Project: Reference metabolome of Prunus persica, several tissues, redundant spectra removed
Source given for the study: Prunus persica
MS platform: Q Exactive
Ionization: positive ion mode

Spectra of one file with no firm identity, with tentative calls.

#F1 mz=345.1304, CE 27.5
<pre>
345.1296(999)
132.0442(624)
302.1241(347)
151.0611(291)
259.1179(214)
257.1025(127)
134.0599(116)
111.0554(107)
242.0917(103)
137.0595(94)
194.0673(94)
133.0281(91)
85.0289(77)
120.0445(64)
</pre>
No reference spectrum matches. Tentative formulas, best first: C15H17N6O4+, score 0.28. Mass differences fit HNCO to 302.1241. Low-mass fragments fit 111.0554 C5H7N2O+, 85.0289 C4H5O2+.

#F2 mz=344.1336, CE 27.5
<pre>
147.0439(999) <C9H7O2+ (loss of C6H15NO6)>
165.0544(210) <C9H9O3+ (loss of C6H13NO5)>
119.0492(191) <C8H7O+>
91.0546(56) <C7H7+>
85.0289(43) <C4H5O2+>
</pre>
[M+NH4]+ of C15H18O8; a weak lead is Coumaroyl Hexoside, O=C(C=Cc1ccc(O)cc1)OC1OC(CO)C(O)C(O)C1O or something close to it. Likely class: Cinnamic acids and derivatives.
Candidates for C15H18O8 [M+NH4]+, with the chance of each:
  Coumaroyl Hexoside, O=C(C=Cc1ccc(O)cc1)OC1OC(CO)C(O)C(O)C1O: 0.55
  O=C(C=Cc1ccccc1O)OC1OC(CO)C(O)C(O)C1O: 0.05
  O=C(C=Cc1ccc(O)cc1)OCC1OC(O)C(O)C(O)C1O: 0.04
  O=C(O)C=Cc1ccc(OC2OC(CO)C(O)C(O)C2O)cc1: 0.04
  none of these: 0.32

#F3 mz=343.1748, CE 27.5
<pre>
163.1114(999) <C11H15O+ (loss of C6H12O6)>
85.0289(483) <C4H5O2+>
95.0494(374) <C6H7O+>
145.1010(328) <C11H13+ (loss of C6H14O7)>
69.0341(249) <C4H5O+>
121.1012(205) <C9H13+>
107.0858(183) <C8H11+>
93.0702(181) <C7H9+>
81.0704(171) <C6H9+>
105.0701(160) <C8H9+>
97.0287(140) <C5H5O2+>
181.1219(123) <C11H17O2+ (loss of C6H10O5)>
135.1168(121) <C10H15+>
125.0596(117) <C7H9O2+>
</pre>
C17H27O7+; most likely C17H26O7 as [M+H]+. No structure assigned.
Candidates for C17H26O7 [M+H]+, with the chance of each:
  Jasmolone glucoside, CCC=CCC1=C(C)C(OC2OC(CO)C(O)C(O)C2O)CC1=O: 0.13
  none of these: 0.87

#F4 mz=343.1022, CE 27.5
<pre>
163.0387(999) <C9H7O3+ (loss of C6H12O6)>
135.0438(243) <C8H7O2+>
145.0283(172) <C9H5O2+ (loss of C6H14O7)>
181.0506(166) <C9H9O4+ (loss of C6H10O5)>
117.0335(93) <C8H5O+>
179.0335(78) <C9H7O4+ (loss of C6H12O5)>
85.0289(73) <C4H5O2+>
89.0389(70) <C7H5+>
180.0369(66)
85.0652(48) <C5H9O+>
59.0499(43) <C3H7O+>
97.0285(40) <C5H5O2+>
107.0493(40) <C7H7O+>
</pre>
[M+H]+ of C15H18O9; a weak lead is Caffeic acid hexoside, O=C(C=Cc1ccc(O)c(O)c1)OC1OC(CO)C(O)C(O)C1O or something close to it. Likely class: Cinnamic acids and derivatives.
Candidates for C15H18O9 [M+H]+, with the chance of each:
  Caffeic acid hexoside, O=C(C=Cc1ccc(O)c(O)c1)OC1OC(CO)C(O)C(O)C1O: 0.57
  Caffeic acid 3-glucoside, O=C(O)C=Cc1ccc(O)c(OC2OC(CO)C(O)C(O)C2O)c1: 0.04
  none of these: 0.39

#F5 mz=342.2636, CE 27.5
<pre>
81.0705(999) <C6H9+>
55.0550(934) <C4H7+>
109.1014(852) <C8H13+>
67.0549(770) <C5H7+>
55.0186(666) <C3H3O+>
105.0699(622) <C8H9+>
133.1012(591) <C10H13+>
69.0705(559) <C5H9+>
57.0705(492) <C4H9+>
95.0860(302) <C7H11+>
125.0961(295) <C8H13O+>
79.0548(285) <C6H7+>
93.0702(276) <C7H9+>
95.0497(264) <C6H7O+>
</pre>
C19H36NO4+; most likely C19H32O4 as [M+NH4]+. No structure assigned.

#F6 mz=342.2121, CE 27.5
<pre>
163.1326(999) <C8H19O3+ (loss of C6H13NO5)>
89.0601(568) <C4H9O2+>
107.0705(397) <C4H11O3+>
85.0289(320) <C4H5O2+>
57.0707(288) <C4H9+>
101.0964(226) <C6H13O+>
55.0551(141) <C4H7+>
97.0288(97) <C5H5O2+>
69.0342(95) <C4H5O+>
83.0861(49) <C6H11+>
127.0391(43) <C6H7O3+>
61.0291(41) <C2H5O2+>
</pre>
[M+NH4]+ of C14H28O8; probably CCCCOCCOCCOC1OC(CO)C(O)C(O)C1O or a near isomer. Likely class: Organooxygen compounds.
Candidates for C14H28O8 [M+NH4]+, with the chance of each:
  CCCCOCCOCCOC1OC(CO)C(O)C(O)C1O: 0.73
  none of these: 0.27

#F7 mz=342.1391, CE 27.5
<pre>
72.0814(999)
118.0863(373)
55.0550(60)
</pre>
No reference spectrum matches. Tentative formulas, best first: C12H24NO10+, score 0.86. Low-mass fragments fit 118.0863 C5H12NO2+, 72.0814 C4H10N+.

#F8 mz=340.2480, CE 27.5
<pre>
291.1948(999) <C18H27O3+ (loss of CH7NO)>
55.0551(412) <C4H7+>
79.0548(323) <C6H7+>
81.0704(292) <C6H9+>
67.0549(266) <C5H7+>
93.0703(210) <C7H9+>
97.1014(202) <C7H13+>
69.0705(197) <C5H9+>
107.0857(175) <C8H11+>
91.0546(170) <C7H7+>
105.0701(168) <C8H9+>
125.0963(153) <C8H13O+>
83.0860(147) <C6H11+>
95.0858(140) <C7H11+>
</pre>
A weak lead: FA 18:4;O2 methyl ester, C19H30O4, [M+NH4]+.

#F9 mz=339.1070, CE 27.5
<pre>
177.0543(999) <C10H9O3+ (loss of C6H10O5)>
145.0282(988) <C9H5O2+ (loss of C7H14O6)>
117.0336(500) <C8H5O+>
81.0340(192) <C5H5O+>
149.0596(182) <C9H9O2+ (loss of C7H10O6)>
89.0389(154) <C7H5+>
321.0956(122)
85.0288(78) <C4H5O2+>
69.0342(69) <C4H5O+>
135.0438(46) <C8H7O2+>
134.0362(41)
</pre>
[M+H-H2O]+ of C16H20O9; a weak lead is HY-N2723, COc1cc(C=CC(=O)OCC2OC(O)C(O)C(O)C2O)ccc1O or something close to it. Likely class: Cinnamic acids and derivatives.
Candidates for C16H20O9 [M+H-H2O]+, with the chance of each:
  HY-N2723, COc1cc(C=CC(=O)OCC2OC(O)C(O)C(O)C2O)ccc1O: 0.19
  Feruloyl Hexoside, COc1cc(C=CC(=O)OC2OC(CO)C(O)C(O)C2O)ccc1O: 0.14
  none of these: 0.67

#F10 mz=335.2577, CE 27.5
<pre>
81.0704(999) <C6H9+>
67.0549(973) <C5H7+>
335.2575(883) <C21H35O3+ (precursor)>
95.0859(600) <C7H11+>
93.0702(568) <C7H9+>
79.0547(515) <C6H7+>
57.0344(313) <C3H5O+>
55.0551(311) <C4H7+>
91.0546(285) <C7H7+>
107.0859(246) <C8H11+>
69.0706(240) <C5H9+>
105.0700(225) <C8H9+>
121.1013(179) <C9H13+>
109.1013(166) <C8H13+>
</pre>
A weak lead: MG 18:3, C21H36O4, [M+H-H2O]+.

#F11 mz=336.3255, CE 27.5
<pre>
69.0705(999) <C5H9+>
95.0858(927) <C7H11+>
81.0704(922) <C6H9+>
55.0550(828) <C4H7+>
67.0549(810) <C5H7+>
83.0860(644) <C6H11+>
319.2989(446) <C22H39O+ (loss of NH3)>
109.1015(412) <C8H13+>
57.0707(390) <C4H9+>
97.1015(363) <C7H13+>
93.0704(286) <C7H9+>
79.0547(268) <C6H7+>
336.3251(252) <C22H42NO+ (precursor)>
123.1168(199) <C9H15+>
</pre>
A weak lead: FA 22:2 amide, C22H41NO, [M+H]+.

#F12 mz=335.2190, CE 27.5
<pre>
335.2188(999) <C18H32NaO4+ (precursor)>
67.0549(248) <C5H7+>
81.0704(199) <C6H9+>
93.0702(162) <C7H9+>
95.0859(161) <C7H11+>
79.0548(160) <C6H7+>
57.0343(94) <C3H5O+>
55.0550(76) <C4H7+>
91.0547(75) <C7H7+>
107.0856(74) <C8H11+>
69.0705(73) <C5H9+>
109.1016(58) <C8H13+>
165.1277(49) <C11H17O+ (loss of C7H15NaO3)>
105.0702(44) <C8H9+>
</pre>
C18H32NaO4+; most likely C18H32O4 as [M+Na]+. No structure assigned.

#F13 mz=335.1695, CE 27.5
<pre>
109.1014(999) <C8H13+>
155.1064(664) <C9H15O2+ (loss of C6H12O6)>
57.0343(558) <C3H5O+>
85.0289(550) <C4H5O2+>
81.0704(447) <C6H9+>
85.0653(385) <C5H9O+>
173.1171(383) <C9H17O3+ (loss of C6H10O5)>
125.0960(324) <C8H13O+>
67.0549(305) <C5H7+>
105.0337(290) <C7H5O+>
69.0342(227) <C4H5O+>
71.0498(213) <C4H7O+>
81.0340(210) <C5H5O+>
97.1015(198) <C7H13+>
</pre>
C15H27O8+; most likely C15H26O8 as [M+H]+. No structure assigned.

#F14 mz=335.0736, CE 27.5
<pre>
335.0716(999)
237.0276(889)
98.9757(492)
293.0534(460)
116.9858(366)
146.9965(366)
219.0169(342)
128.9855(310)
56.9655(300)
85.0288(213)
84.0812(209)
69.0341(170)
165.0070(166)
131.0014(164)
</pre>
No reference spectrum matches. No confident formula. Low-mass fragments fit 85.0288 C4H5O2+, 84.0812 C5H10N+, 69.0341 C4H5O+. Possible markers: 84.0812 (lysine or pipecolate immonium).

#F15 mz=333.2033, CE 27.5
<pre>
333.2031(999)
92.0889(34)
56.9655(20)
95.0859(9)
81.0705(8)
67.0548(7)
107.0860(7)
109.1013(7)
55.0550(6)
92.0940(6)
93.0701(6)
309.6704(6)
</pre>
Ion formula probably C18H30NaO4+. This spectrum alone may not be enough to confirm it.

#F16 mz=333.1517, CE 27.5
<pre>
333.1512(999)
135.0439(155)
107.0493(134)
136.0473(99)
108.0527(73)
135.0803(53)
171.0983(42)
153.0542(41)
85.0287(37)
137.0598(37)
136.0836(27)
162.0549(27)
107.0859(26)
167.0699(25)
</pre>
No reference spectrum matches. No confident formula. Mass differences fit C6H10O5 to 171.0983. Low-mass fragments fit 135.0803 C9H11O+, 107.0859 C8H11+, 107.0493 C7H7O+, 85.0287 C4H5O2+.

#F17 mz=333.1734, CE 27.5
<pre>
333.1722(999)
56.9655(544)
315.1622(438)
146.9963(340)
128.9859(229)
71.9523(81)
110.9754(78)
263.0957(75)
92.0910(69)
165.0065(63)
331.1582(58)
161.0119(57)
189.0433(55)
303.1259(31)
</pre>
Likely calcium adduct ion: CaC18H29O3+.

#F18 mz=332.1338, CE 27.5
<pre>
85.0289(999) <C4H5O2+>
135.0440(358) <C8H7O2+ (loss of C6H15NO6)>
97.0287(272) <C5H5O2+>
145.0494(264) <C6H9O4+ (loss of C8H13NO4)>
69.0341(232) <C4H5O+>
127.0388(167) <C6H7O3+>
107.0494(146) <C7H7O+>
61.0291(119) <C2H5O2+>
79.0547(111) <C6H7+>
81.0340(92) <C5H5O+>
109.0287(81) <C6H5O2+>
163.0596(77) <C6H11O5+ (loss of C8H11NO3)>
57.0343(75) <C3H5O+>
91.0393(73) <C3H7O3+>
</pre>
[M+NH4]+ of C14H18O8; a weak lead is Mandelic acid O-Glucopyranoside, O=C(O)C(OC1OC(CO)C(O)C(O)C1O)c1ccccc1 or something close to it. Likely class: Organooxygen compounds.
Candidates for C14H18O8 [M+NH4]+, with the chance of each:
  Mandelic acid O-Glucopyranoside, O=C(O)C(OC1OC(CO)C(O)C(O)C1O)c1ccccc1: 0.54
  O=C(O)Cc1ccc(OC2OC(CO)C(O)C(O)C2O)cc1: 0.06
  2-Hydroxyphenylacetic acid O-b-glucoside, O=C(O)Cc1ccccc1OC1OC(CO)C(O)C(O)C1O: 0.05
  none of these: 0.35

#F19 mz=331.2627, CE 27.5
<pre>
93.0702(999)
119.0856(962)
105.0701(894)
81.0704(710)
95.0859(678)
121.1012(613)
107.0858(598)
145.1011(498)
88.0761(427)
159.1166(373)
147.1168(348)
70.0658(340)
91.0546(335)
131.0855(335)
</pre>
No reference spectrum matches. No confident formula. Low-mass fragments fit 159.1166 C12H15+, 147.1168 C11H15+, 145.1011 C11H13+, 131.0855 C10H11+, 121.1012 C9H13+, 119.0856 C9H11+, 107.0858 C8H11+, 105.0701 C8H9+, 95.0859 C7H11+, 93.0702 C7H9+, 91.0546 C7H7+, 88.0761 C4H10NO+, 81.0704 C6H9+, 70.0658 C4H8N+. Possible markers: 91.0546 (benzyl or tropylium), 70.0658 (proline immonium).

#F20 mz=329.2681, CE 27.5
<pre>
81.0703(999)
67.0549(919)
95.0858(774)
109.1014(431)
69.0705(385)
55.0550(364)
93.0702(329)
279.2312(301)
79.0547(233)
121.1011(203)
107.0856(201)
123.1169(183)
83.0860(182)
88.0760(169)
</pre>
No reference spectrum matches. No confident formula. Low-mass fragments fit 123.1169 C9H15+, 121.1011 C9H13+, 109.1014 C8H13+, 107.0856 C8H11+, 95.0858 C7H11+, 93.0702 C7H9+, 88.0760 C4H10NO+, 83.0860 C6H11+, 81.0703 C6H9+, 79.0547 C6H7+, 69.0705 C5H9+, 67.0549 C5H7+.

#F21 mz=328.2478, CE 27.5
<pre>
81.0704(999) <C6H9+>
67.0549(828) <C5H7+>
93.0702(639) <C7H9+>
79.0546(623) <C6H7+>
91.0545(470) <C7H7+>
69.0705(457) <C5H9+>
105.0701(416) <C8H9+>
107.0858(361) <C8H11+>
95.0857(351) <C7H11+>
119.0857(298) <C9H11+>
55.0550(291) <C4H7+>
135.1165(282) <C10H15+ (loss of C8H19NO4)>
275.1994(272)
133.1009(253) <C10H13+ (loss of C8H21NO4)>
</pre>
C18H34NO4+; most likely C18H30O4 as [M+NH4]+. No structure assigned.

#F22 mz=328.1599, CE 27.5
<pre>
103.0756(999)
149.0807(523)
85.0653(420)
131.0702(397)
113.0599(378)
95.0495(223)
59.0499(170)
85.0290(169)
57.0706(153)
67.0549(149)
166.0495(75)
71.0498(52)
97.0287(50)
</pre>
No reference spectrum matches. Tentative formulas, best first: C12H26NO9+, score 0.84. Top candidate: [M+NH4]+ of C12H22O9. Under C12H26NO9+: main product ions: 166.0495 C8H8NO3+, 149.0807 C6H13O4+, 131.0702 C6H11O3+, 113.0599 C6H9O2+, 103.0756 C5H11O2+, 97.0287 C5H5O2+, 95.0495 C6H7O+, 85.0653 C5H9O+, 85.0290 C4H5O2+, 71.0498 C4H7O+, 67.0549 C5H7+, 59.0499 C3H7O+, 57.0706 C4H9+.

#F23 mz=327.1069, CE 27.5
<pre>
147.0438(999) <C9H7O2+ (loss of C6H12O6)>
119.0491(302) <C8H7O+>
165.0543(223) <C9H9O3+ (loss of C6H10O5)>
91.0546(103) <C7H7+>
</pre>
[M+H]+ of C15H18O8; probably Coumaroyl Hexoside, O=C(C=Cc1ccc(O)cc1)OC1OC(CO)C(O)C(O)C1O or a near isomer. Likely class: Cinnamic acids and derivatives.
Candidates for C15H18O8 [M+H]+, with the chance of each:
  Coumaroyl Hexoside, O=C(C=Cc1ccc(O)cc1)OC1OC(CO)C(O)C(O)C1O: 0.32
  O=C(O)C=Cc1ccc(OC2OC(CO)C(O)C(O)C2O)cc1: 0.07
  O=C(C=Cc1ccccc1O)OC1OC(CO)C(O)C(O)C1O: 0.04
  O=C(C=Cc1ccc(O)cc1)OCC1OC(O)C(O)C(O)C1O: 0.03
  O=c1ccc2c(o1)CC(OC1OC(CO)C(O)C(O)C1O)C=C2: 0.03
  none of these: 0.51

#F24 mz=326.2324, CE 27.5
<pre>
67.0549(999) <C5H7+>
81.0704(937) <C6H9+>
95.0858(879) <C7H11+>
133.1011(806) <C10H13+ (loss of C8H19NO4)>
109.1014(685) <C8H13+>
105.0701(645) <C8H9+>
107.0858(586) <C8H11+>
91.0546(559) <C7H7+>
93.0703(496) <C7H9+>
79.0547(452) <C6H7+>
151.1115(353) <C10H15O+ (loss of C8H17NO3)>
55.0551(321) <C4H7+>
69.0705(288) <C5H9+>
291.1951(280) <C18H27O3+ (loss of H2O + NH3)>
</pre>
C18H32NO4+; most likely C18H28O4 as [M+NH4]+. No structure assigned.

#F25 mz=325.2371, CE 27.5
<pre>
293.2105(999) <C18H29O3+ (loss of CH4O)>
55.0550(165) <C4H7+>
79.0548(161) <C6H7+>
71.0862(136) <C5H11+>
69.0705(117) <C5H9+>
81.0704(105) <C6H9+>
67.0549(97) <C5H7+>
121.0649(91) <C8H9O+>
107.0856(73) <C8H11+>
97.1014(69) <C7H13+>
99.0808(65) <C6H11O+>
93.0701(63) <C7H9+>
95.0859(55) <C7H11+>
307.2268(55) <C19H31O3+ (loss of H2O)>
</pre>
A weak lead: FA 18:3;O2 methyl ester, C19H32O4, [M+H]+.

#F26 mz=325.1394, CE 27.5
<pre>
84.0449(999) <C4H6NO+>
126.0549(687) <C6H8NO2+ (loss of C9H13NO4)>
105.0338(439) <C7H5O+>
163.0387(313) <C9H7O3+ (loss of C6H14N2O3)>
204.0865(177) <C8H14NO5+ (loss of C7H7NO)>
138.0547(142) <C7H8NO2+ (loss of C8H13NO4)>
85.0289(121) <C4H5O2+>
117.0911(120) <C6H13O2+>
127.0753(109) <C7H11O2+ (loss of C8H10N2O4)>
109.1013(106) <C8H13+>
81.0704(92) <C6H9+>
135.0439(86) <C8H7O2+ (loss of C7H14N2O4)>
67.0549(85) <C5H7+>
122.0600(82) <C7H8NO+>
</pre>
C15H21N2O6+; most likely C15H20N2O6 as [M+H]+. No structure assigned.
Candidates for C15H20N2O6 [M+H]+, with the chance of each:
  CC(=O)NC1C(NC(=O)c2ccccc2)OC(CO)C(O)C1O: 0.31
  none of these: 0.69

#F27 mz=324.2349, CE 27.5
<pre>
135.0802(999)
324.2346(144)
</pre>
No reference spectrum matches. Tentative formulas, best first: C19H34NOS+, score 0.89. Top candidate: [M+H]+ of C19H33NOS. Low-mass fragments fit 135.0802 C9H11O+.

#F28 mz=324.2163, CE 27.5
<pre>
289.1791(999) <C18H25O3+ (loss of H2O + NH3)>
159.0802(441) <C11H11O+ (loss of C7H19NO3)>
57.0343(440) <C3H5O+>
55.0550(417) <C4H7+>
79.0548(323) <C6H7+>
271.1686(315) <C18H23O2+ (loss of 2 H2O + NH3)>
67.0549(293) <C5H7+>
97.1015(248) <C7H13+>
81.0704(246) <C6H9+>
135.0802(198) <C9H11O+ (loss of C9H19NO3)>
91.0546(181) <C7H7+>
107.0857(180) <C8H11+>
93.0702(160) <C7H9+>
107.0492(155) <C7H7O+>
</pre>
A weak lead: FA 18:5;O2, C18H26O4, [M+NH4]+.

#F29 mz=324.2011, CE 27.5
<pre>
69.0705(999) <C5H9+>
133.0494(303) <C5H9O4+ (loss of C9H21NO3)>
109.1015(294) <C8H13+>
179.0547(209) <C6H11O6+ (loss of C8H19NO)>
85.0288(198) <C4H5O2+>
73.0290(189) <C3H5O2+>
111.1170(179) <C8H15+>
67.0549(150) <C5H7+>
115.0391(138) <C5H7O3+>
97.0286(127) <C5H5O2+>
125.0231(115) <C6H5O3+ (loss of C8H25NO4)>
69.0341(100) <C4H5O+>
57.0342(99) <C3H5O+>
55.0550(95) <C4H7+>
</pre>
Ion formula probably C14H30NO7+.
